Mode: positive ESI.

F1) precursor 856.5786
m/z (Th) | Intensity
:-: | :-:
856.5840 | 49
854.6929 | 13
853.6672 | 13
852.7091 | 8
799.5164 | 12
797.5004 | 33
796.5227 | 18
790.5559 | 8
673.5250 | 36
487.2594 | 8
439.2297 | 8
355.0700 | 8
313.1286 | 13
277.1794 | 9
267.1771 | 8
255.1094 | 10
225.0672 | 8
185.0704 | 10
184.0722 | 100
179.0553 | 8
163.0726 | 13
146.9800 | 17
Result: Ion formula probably C48H84NNaO8P+. This ion alone may not settle the call. Eluted at 770 s.

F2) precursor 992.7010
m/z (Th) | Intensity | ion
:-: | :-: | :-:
992.6982 | 100 | C54H99NNaO13+ (precursor)
990.7023 | 7 | 
989.5688 | 5 | 
846.6290 | 5 | 
845.6588 | 5 | 
844.6458 | 5 | 
784.5979 | 5 | 
782.5851 | 5 | 
719.5426 | 5 | 
702.5245 | 5 | C40H73NNaO7+
666.6498 | 6 | C44H85NNaO+
567.3092 | 5 | 
551.2512 | 6 | 
521.5239 | 6 | 
520.5062 | 20 | 
515.2402 | 5 | 
403.1908 | 6 | C26H27O4+
298.0143 | 5 | 
264.2724 | 7 | 
264.1731 | 5 | C19H22N+
253.1035 | 7 | C11H18NaO5+
177.1263 | 5 | C12H17O+
Result: Ion formula probably C54H99NNaO13+. This ion alone may not settle the call. Eluted at 659 s.

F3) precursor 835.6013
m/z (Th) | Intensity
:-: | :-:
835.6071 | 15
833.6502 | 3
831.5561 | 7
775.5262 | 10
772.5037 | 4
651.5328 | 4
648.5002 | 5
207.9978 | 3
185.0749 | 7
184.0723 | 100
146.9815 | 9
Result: Probably PC 40:6, C48H84NO8P, as [M+H]+. The selected precursor is its M+1 isotope peak. Eluted at 787 s.

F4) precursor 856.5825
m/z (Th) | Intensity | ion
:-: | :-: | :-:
856.5750 | 14 | C50H83NO8P+ (precursor)
854.7035 | 8 | 
853.6852 | 7 | 
853.5978 | 6 | 
852.7020 | 4 | 
797.5067 | 10 | 
674.5130 | 6 | C44H68NO4+ (C6H15O4P lost)
673.5147 | 11 | C38H74O7P+ (C12H9NO lost)
448.1281 | 4 | 
431.0933 | 7 | 
374.0983 | 6 | 
373.0958 | 16 | 
372.0955 | 8 | 
371.0946 | 12 | 
359.0674 | 6 | C18H16O6P+
359.0313 | 5 | C17H12O7P+
357.0745 | 9 | C22H13O5+
356.0659 | 5 | 
355.0686 | 12 | 
223.0620 | 8 | 
185.0754 | 12 | 
184.0728 | 100 | 
Result: C50H83NO8P+; most likely C50H82NO8P as [M+H]+. No structure assigned. Likely class: Glycerophospholipids. Eluted at 687 s.

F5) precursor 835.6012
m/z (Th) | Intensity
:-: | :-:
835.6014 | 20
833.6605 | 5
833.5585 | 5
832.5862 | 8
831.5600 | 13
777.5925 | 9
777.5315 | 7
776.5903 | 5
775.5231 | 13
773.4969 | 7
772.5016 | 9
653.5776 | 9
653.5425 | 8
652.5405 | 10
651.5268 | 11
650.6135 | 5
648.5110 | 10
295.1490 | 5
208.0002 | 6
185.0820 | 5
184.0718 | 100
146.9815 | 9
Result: Ion formula probably C48H85NO8P+. Likely class: Glycerophospholipids. The selected precursor is its M+1 isotope peak. Eluted at 752 s.

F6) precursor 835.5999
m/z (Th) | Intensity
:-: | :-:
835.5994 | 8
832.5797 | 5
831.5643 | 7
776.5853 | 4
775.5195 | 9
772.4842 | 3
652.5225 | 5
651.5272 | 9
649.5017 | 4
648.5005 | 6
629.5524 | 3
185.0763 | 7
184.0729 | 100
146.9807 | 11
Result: A weak lead: PC 40:6, C48H84NO8P, [M+H]+. The selected precursor is its M+1 isotope peak. Eluted at 688 s.

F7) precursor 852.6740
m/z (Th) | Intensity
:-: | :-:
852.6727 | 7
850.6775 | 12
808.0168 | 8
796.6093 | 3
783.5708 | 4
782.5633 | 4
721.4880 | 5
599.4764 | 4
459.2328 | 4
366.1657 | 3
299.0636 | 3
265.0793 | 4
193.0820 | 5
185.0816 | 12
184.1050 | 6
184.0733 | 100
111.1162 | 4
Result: A weak lead: PC O-42:5, C50H92NO7P, [M+H]+. The selected precursor is its M+2 isotope peak. Eluted at 713 s.

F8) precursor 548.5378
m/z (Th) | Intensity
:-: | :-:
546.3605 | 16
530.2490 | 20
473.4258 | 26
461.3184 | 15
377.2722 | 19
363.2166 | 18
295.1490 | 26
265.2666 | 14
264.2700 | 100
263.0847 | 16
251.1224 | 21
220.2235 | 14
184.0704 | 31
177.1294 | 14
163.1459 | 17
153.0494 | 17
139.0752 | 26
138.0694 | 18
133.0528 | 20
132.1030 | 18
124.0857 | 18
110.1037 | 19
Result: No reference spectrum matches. No confident formula. By mass alone: 139.0752 C8H11O2+. Eluted at 679 s.

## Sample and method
Source: Homo sapiens
Instrument: maXis
Study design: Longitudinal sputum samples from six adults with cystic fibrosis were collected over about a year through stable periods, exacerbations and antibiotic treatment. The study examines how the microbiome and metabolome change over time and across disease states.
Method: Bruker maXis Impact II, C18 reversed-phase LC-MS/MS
Material: sputum
Clinical group: cystic fibrosis
Extract: ethyl acetate and methanol
Study: Longitudinal CF Sputum Samples
Repository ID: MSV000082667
